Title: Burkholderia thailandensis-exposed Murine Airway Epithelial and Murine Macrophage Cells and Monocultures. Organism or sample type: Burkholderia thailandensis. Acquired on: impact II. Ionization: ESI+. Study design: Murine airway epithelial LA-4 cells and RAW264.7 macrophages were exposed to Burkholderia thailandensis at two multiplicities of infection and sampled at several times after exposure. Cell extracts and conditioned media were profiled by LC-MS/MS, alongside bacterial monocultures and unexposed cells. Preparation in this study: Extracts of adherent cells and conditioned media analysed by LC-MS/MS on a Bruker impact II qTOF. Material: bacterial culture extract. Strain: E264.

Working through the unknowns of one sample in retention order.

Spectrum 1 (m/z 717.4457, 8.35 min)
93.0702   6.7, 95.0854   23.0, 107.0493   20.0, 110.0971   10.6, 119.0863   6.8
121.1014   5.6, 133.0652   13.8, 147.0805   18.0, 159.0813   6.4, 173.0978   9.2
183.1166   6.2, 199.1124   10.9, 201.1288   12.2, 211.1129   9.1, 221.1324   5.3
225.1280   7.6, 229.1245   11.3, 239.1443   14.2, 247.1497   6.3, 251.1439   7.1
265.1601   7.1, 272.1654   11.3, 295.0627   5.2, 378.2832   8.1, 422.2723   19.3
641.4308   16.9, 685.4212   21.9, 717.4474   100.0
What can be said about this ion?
Low-mass fragments fit 121.1014 C9H13+, 107.0493 C7H7O+, 95.0854 C7H11+, 93.0702 C7H9+. No confident formula. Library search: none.

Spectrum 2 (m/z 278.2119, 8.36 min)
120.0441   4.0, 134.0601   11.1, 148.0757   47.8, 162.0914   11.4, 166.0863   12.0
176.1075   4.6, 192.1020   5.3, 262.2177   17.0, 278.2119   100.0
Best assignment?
Likely formula C17H27NO2 ([M+H]+, ion C17H28NO2+).
Annotated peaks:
120.0441 C7H6NO+
134.0601 C8H8NO+
148.0757 C9H10NO+
162.0914 C10H12NO+
166.0863 C9H12NO2+
176.1075 C11H14NO+
192.1020 C11H14NO2+
278.2119 precursor

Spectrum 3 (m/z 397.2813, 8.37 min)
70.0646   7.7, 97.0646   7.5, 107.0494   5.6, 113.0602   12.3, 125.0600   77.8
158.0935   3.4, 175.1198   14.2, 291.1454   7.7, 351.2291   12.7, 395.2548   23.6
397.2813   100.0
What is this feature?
Low-mass fragments fit 125.0600 C7H9O2+, 107.0494 C7H7O+, 97.0646 C6H9O+. No confident formula. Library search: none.

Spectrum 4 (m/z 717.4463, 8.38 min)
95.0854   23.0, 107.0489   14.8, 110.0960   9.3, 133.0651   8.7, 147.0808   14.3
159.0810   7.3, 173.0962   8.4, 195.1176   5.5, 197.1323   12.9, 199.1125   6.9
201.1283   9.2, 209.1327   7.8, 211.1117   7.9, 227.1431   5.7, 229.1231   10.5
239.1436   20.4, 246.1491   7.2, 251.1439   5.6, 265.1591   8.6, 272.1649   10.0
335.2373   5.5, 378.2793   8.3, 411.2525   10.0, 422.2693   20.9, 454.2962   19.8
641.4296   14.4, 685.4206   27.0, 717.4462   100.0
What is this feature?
Mass differences fit CH4O to 685.4206. Low-mass fragments fit 110.0960 C7H12N+, 107.0489 C7H7O+, 95.0854 C7H11+. No confident formula. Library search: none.

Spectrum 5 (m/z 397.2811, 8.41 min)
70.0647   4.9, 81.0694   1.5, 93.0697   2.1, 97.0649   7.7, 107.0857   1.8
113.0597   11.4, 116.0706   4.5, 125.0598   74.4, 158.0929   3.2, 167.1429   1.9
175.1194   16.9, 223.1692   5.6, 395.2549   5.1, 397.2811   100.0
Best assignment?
Ranked ion formulas (unconfirmed): C20H37N4O4+, score 0.76. Top candidate: [M+H]+ of C20H36N4O4. Assuming C20H37N4O4+: main product ions: 223.1692 C14H23O2+, 175.1194 C6H15N4O2+, 158.0929 C6H12N3O2+, 125.0598 C7H9O2+, 116.0706 C5H10NO2+, 113.0597 C6H9O2+, 97.0649 C6H9O+, 70.0647 C4H8N+. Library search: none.

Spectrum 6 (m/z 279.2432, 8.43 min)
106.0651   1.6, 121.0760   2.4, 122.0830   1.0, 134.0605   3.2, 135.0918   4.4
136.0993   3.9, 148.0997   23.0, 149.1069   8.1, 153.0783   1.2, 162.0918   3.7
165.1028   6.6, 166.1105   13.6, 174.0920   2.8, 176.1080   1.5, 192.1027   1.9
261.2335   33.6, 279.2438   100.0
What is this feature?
Tentative composition C17H31N2O+. This scan alone may not settle the call.
Annotated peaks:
106.0651 C7H8N+
121.0760 C7H9N2+
134.0605 C8H8NO+
135.0918 C8H11N2+
136.0993 C8H12N2+•
148.0997 C9H12N2+•
149.1069 C9H13N2+
165.1028 C9H13N2O+
166.1105 C9H14N2O+•
261.2335 C17H29N2+
279.2438 precursor

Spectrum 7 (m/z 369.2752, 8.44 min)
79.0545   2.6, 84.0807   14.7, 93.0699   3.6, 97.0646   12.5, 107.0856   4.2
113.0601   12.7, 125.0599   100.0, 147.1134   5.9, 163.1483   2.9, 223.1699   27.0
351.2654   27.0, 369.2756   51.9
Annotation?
Likely formula C20H36N2O4 ([M+H]+, ion C20H37N2O4+).
Annotated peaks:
84.0807 C5H10N+
97.0646 C6H9O+
107.0856 C8H11+
113.0601 C6H9O2+
125.0599 C7H9O2+
147.1134 C6H15N2O2+
223.1699 C14H23O2+
369.2756 precursor

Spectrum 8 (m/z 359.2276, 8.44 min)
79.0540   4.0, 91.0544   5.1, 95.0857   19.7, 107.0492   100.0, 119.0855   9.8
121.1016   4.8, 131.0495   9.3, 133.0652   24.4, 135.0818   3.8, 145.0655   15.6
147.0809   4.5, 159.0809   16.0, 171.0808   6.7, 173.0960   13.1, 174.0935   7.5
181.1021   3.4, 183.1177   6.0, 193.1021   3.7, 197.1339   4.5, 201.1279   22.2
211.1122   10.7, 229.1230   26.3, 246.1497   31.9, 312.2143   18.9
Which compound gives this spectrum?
Low-mass fragments fit 119.0855 C9H11+, 107.0492 C7H7O+, 95.0857 C7H11+, 91.0544 C7H7+. No confident formula. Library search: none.

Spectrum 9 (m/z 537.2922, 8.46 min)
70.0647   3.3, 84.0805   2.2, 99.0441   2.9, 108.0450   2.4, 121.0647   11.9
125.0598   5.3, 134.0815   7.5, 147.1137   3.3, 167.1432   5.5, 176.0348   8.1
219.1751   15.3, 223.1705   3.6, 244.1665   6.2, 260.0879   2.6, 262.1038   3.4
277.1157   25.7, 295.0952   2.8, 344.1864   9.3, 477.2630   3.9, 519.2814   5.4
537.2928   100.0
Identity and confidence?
Mass differences fit H2O to 519.2814. Low-mass fragments fit 167.1432 C11H19O+, 134.0815 C5H12NO3+, 125.0598 C7H9O2+, 121.0647 C8H9O+, 99.0441 C5H7O2+, 84.0805 C5H10N+, 70.0647 C4H8N+. No confident formula. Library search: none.

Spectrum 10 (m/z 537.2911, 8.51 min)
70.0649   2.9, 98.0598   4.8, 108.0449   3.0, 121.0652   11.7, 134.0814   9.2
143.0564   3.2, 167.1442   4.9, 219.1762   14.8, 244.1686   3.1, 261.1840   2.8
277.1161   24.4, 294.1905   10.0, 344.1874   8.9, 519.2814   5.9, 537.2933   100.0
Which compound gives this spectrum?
Mass differences fit H2O to 519.2814. Low-mass fragments fit 134.0814 C5H12NO3+, 121.0652 C8H9O+, 98.0598 C5H8NO+, 70.0649 C4H8N+. No confident formula. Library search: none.

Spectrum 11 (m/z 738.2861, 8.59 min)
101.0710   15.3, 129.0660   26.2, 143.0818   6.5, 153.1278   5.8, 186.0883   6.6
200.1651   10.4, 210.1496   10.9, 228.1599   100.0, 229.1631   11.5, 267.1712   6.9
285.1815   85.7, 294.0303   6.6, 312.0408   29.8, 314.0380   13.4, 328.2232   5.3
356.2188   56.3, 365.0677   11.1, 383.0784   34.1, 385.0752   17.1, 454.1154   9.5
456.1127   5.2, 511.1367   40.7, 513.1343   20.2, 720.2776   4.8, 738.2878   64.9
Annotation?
Low-mass fragments fit 153.1278 C10H17O+, 143.0818 C6H11N2O2+, 129.0660 C5H9N2O2+, 101.0710 C4H9N2O+. No confident formula. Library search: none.

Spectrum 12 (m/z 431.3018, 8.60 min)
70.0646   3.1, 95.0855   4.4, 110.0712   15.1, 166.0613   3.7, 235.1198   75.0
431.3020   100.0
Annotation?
Low-mass fragments fit 110.0712 C5H8N3+, 95.0855 C7H11+. Ranked ion formulas (unconfirmed): C24H39N4O3+, score 0.45. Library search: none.

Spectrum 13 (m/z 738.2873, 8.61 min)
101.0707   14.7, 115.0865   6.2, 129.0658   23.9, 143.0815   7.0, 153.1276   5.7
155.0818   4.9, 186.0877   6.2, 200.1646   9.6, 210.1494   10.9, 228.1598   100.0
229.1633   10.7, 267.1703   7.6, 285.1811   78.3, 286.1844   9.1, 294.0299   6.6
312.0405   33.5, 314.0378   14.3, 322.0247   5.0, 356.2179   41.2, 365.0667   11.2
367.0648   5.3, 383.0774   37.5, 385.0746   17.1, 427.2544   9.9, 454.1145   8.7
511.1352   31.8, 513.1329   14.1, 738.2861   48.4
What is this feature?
Low-mass fragments fit 153.1276 C10H17O+, 143.0815 C6H11N2O2+, 129.0658 C5H9N2O2+, 115.0865 C5H11N2O+, 101.0707 C4H9N2O+. Ranked ion formulas (unconfirmed): C38H48N3O8S2+, score 0.49. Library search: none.

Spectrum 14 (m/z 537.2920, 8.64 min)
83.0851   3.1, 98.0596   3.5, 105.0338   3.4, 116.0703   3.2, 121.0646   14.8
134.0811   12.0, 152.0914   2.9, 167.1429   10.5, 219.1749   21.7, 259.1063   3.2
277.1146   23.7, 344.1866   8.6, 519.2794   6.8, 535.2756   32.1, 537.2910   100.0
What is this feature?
Low-mass fragments fit 167.1429 C11H19O+, 134.0811 C5H12NO3+, 121.0646 C8H9O+, 116.0703 C5H10NO2+. Ranked ion formulas (unconfirmed): C26H41N4O8+, score 0.39. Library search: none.

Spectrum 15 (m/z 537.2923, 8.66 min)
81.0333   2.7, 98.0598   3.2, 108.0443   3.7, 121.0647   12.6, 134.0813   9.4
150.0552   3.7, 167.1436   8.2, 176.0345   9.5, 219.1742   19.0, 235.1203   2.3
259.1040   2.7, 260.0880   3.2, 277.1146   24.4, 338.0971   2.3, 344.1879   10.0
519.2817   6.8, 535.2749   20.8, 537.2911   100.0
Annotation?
Mass differences fit H2O to 519.2817. Low-mass fragments fit 134.0813 C5H12NO3+, 121.0647 C8H9O+, 108.0443 C6H6NO+, 98.0598 C5H8NO+, 81.0333 C5H5O+. Ranked ion formulas (unconfirmed): C26H41N4O8+, score 0.46. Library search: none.

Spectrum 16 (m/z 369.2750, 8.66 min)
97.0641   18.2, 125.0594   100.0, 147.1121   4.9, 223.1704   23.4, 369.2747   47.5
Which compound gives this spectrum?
Likely formula C20H36N2O4 ([M+H]+, ion C20H37N2O4+). This scan alone may not settle the call.
Annotated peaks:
97.0641 C6H9O+
125.0594 C7H9O2+
147.1121 C6H15N2O2+
369.2747 precursor

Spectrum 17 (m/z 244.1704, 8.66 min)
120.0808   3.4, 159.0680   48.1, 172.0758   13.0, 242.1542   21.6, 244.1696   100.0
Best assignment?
Likely HHQ, CCCCCCCc1cc(=O)c2ccccc2[nH]1 (C16H21NO, [M+H]+). Class: Quinolines and derivatives.
Annotated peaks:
120.0808 C8H10N+
159.0680 C10H9NO+•
172.0758 C11H10NO+ (piece *CCc1cc(=O)c2ccccc2[nH]1)
244.1696 precursor
Ranked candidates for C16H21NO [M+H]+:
HHQ, CCCCCCCc1cc(=O)c2ccccc2[nH]1 (86%)
2-(5-methylhexyl)-1H-quinolin-4-one, CC(C)CCCCc1cc(=O)c2ccccc2[nH]1 (5%)
other (9%)

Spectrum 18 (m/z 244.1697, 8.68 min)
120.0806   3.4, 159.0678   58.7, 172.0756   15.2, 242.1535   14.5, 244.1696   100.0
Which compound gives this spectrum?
Likely HHQ, CCCCCCCc1cc(=O)c2ccccc2[nH]1 (C16H21NO, [M+H]+). Class: Quinolines and derivatives.
Annotated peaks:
120.0806 C8H10N+
159.0678 C10H9NO+•
172.0756 C11H10NO+ (piece *CCc1cc(=O)c2ccccc2[nH]1)
244.1696 precursor
Ranked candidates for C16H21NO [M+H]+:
HHQ, CCCCCCCc1cc(=O)c2ccccc2[nH]1 (86%)
2-(5-methylhexyl)-1H-quinolin-4-one, CC(C)CCCCc1cc(=O)c2ccccc2[nH]1 (5%)
other (9%)

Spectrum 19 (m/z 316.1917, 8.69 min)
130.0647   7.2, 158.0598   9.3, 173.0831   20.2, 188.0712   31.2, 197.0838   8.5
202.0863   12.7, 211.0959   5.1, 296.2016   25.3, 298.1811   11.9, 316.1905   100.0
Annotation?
Likely formula C19H25NO3 ([M+H]+, ion C19H26NO3+). Class: Quinolines and derivatives.
Annotated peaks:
130.0647 C9H8N+
158.0598 C10H8NO+
173.0831 C11H11NO+•
188.0712 C11H10NO2+
197.0838 C13H11NO+•
202.0863 C12H12NO2+
298.1811 C19H24NO2+
316.1905 precursor
